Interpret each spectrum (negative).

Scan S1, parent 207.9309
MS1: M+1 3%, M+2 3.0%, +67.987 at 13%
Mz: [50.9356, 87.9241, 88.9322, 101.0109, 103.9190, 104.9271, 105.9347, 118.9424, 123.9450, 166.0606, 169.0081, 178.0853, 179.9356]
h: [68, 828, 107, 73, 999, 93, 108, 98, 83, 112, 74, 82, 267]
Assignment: Likely inorganic or metal-containing ion. RT 10.4 min.

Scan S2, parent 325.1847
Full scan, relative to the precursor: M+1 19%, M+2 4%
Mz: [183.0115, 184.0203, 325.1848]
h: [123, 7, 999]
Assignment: Likely formula C18H30O3S ([M-H]-, ion C18H29O3S-). Class: Benzene and substituted derivatives. RT 10.4 min.
Assigned peaks: 325.1848 C18H29O3S- precursor | 183.0115 C8H7O3S-
Ranked candidates for C18H30O3S [M-H]-: 4-dodecan-3-ylbenzenesulfonic acid, CCCCCCCCCC(CC)c1ccc(S(=O)(=O)O)cc1: 0.17 | 4-dodecan-6-ylbenzenesulfonic acid, CCCCCCC(CCCCC)c1ccc(S(=O)(=O)O)cc1: 0.12 | 4-dodecan-2-ylbenzenesulfonic acid, CCCCCCCCCCC(C)c1ccc(S(=O)(=O)O)cc1: 0.06 | Dodecylbenzenesulfonic acid, CCCCCCCCCCCCc1ccc(S(=O)(=O)O)cc1: 0.05 | none of these: 0.60

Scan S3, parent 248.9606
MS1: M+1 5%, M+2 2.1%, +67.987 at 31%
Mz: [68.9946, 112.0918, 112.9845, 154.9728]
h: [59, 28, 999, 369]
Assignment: Likely inorganic or metal-containing ion. RT 10.4 min.

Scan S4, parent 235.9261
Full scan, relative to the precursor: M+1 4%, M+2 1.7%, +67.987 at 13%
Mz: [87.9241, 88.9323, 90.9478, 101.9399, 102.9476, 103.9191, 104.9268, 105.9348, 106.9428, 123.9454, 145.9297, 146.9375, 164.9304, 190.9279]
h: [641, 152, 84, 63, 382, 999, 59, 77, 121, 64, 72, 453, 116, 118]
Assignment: Likely inorganic or metal-containing ion. RT 10.6 min.

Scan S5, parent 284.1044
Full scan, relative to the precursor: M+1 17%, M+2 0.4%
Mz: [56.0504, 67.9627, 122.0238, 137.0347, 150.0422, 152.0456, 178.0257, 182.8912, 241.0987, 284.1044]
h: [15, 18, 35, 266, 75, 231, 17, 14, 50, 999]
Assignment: [M-H]- of C15H15N3O3, probably N'-(4-nitrophenyl)-3-phenylpropanehydrazide, O=C(CCc1ccccc1)NNc1ccc([N+](=O)[O-])cc1. Class: Benzene and substituted derivatives. RT 10.7 min.
Assigned peaks: 284.1044 C15H14N3O3- precursor | 178.0257 C7H4N3O3- from *C(=O)NNc1ccc([N+](=O)[O-])cc1 | 152.0456 C6H6N3O2- from *NNc1ccc([N+](=O)[O-])cc1 | 150.0422 C7H6N2O2-• | 122.0238 C6H4NO2- from *c1ccc([N+](=O)[O-])cc1 | 56.0504 C3H6N-
Ranked candidates for C15H15N3O3 [M-H]-: N'-(4-nitrophenyl)-3-phenylpropanehydrazide, O=C(CCc1ccccc1)NNc1ccc([N+](=O)[O-])cc1: 0.78 | none of these: 0.22

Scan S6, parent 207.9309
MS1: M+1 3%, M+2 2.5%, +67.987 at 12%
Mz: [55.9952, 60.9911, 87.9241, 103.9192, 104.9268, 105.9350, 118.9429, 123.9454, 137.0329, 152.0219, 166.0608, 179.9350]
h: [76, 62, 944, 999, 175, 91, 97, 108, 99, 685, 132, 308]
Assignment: Likely inorganic or metal-containing ion. RT 10.7 min.

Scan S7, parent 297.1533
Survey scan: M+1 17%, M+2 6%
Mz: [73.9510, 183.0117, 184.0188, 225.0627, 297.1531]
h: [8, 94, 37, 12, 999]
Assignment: Likely formula C16H26O3S ([M-H]-, ion C16H25O3S-). This scan alone may not settle the call. RT 10.8 min.
Assigned peaks: 297.1531 C16H25O3S- precursor | 184.0188 C8H8O3S-• | 183.0117 C8H7O3S-
Ranked candidates for C16H26O3S [M-H]-: 4-decan-3-ylbenzenesulfonic acid, CCCCCCCC(CC)c1ccc(S(=O)(=O)O)cc1: 0.15 | 4-decan-2-ylbenzenesulfonic acid, CCCCCCCCC(C)c1ccc(S(=O)(=O)O)cc1: 0.05 | 4-decylbenzenesulfonic acid, CCCCCCCCCCc1ccc(S(=O)(=O)O)cc1: 0.04 | 4-decan-5-ylbenzenesulfonic acid, CCCCCC(CCCC)c1ccc(S(=O)(=O)O)cc1: 0.03 | C10-LAS, CCCCCCC(CCC)c1ccc(S(=O)(=O)O)cc1: 0.03 | none of these: 0.70

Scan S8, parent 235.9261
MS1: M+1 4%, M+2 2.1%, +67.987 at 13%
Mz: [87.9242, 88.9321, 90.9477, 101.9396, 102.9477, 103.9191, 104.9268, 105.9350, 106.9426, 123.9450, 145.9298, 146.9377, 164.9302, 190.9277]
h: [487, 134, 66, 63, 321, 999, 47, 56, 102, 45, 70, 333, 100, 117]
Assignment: Likely inorganic or metal-containing ion. RT 10.9 min.

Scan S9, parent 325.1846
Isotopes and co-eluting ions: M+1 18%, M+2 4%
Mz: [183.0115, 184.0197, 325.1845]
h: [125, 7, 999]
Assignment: Likely formula C18H30O3S ([M-H]-, ion C18H29O3S-). RT 10.9 min.
Assigned peaks: 325.1845 C18H29O3S- precursor | 183.0115 C8H7O3S-
Ranked candidates for C18H30O3S [M-H]-: 4-dodecan-3-ylbenzenesulfonic acid, CCCCCCCCCC(CC)c1ccc(S(=O)(=O)O)cc1: 0.17 | 4-dodecan-6-ylbenzenesulfonic acid, CCCCCCC(CCCCC)c1ccc(S(=O)(=O)O)cc1: 0.12 | 4-dodecan-2-ylbenzenesulfonic acid, CCCCCCCCCCC(C)c1ccc(S(=O)(=O)O)cc1: 0.06 | Dodecylbenzenesulfonic acid, CCCCCCCCCCCCc1ccc(S(=O)(=O)O)cc1: 0.05 | none of these: 0.60

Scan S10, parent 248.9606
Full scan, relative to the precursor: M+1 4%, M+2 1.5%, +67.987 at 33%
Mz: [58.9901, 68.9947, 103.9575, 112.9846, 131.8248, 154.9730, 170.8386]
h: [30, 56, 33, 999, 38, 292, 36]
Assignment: Likely inorganic or metal-containing ion. RT 11.0 min.

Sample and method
Source: Homo sapiens
MS platform: Thermo Q Exactive HF hybrid Orbitrap
Preparation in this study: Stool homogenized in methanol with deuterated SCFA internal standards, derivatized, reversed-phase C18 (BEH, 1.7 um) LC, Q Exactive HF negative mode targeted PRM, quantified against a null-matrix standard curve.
Material: stool
Time: mid-childhood
Method: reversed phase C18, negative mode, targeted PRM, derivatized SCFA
Clinical group: peanut allergy
This injection: chromatography: Reversed phase; Acquity BEH C18 (150 x 2mm, 1.7um)
Data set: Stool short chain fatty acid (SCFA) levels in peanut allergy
